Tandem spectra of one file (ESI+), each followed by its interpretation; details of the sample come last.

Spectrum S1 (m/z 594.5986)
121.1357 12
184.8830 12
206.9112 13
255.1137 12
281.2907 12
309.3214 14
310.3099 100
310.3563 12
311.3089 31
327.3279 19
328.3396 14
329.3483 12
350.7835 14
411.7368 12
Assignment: Tentative composition C38H77N2O2+. What was isolated is the M+1 isotope of that ion. Observed at 637 s.

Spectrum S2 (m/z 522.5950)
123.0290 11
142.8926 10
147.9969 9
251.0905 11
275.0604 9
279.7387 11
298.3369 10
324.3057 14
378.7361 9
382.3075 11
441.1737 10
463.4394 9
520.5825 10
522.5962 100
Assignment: Tentative composition C36H76N+. A better scan would help confirm this. Observed at 643 s.

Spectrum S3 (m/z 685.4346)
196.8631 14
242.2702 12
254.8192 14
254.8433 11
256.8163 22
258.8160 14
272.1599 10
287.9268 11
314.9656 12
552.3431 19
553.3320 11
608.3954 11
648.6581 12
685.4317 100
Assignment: The ion is C42H63NaO4P+. Another ion of the same compound would help confirm this. Some main peaks are unassigned, so the spectrum may be mixed. Observed at 665 s.

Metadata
Mass spectrometer: maXis
Study design: Coral (Porites) samples were collected to allow 3D visualization of the coral metabolome.
Run type: blank
Title: 3D Coral Metabolomics
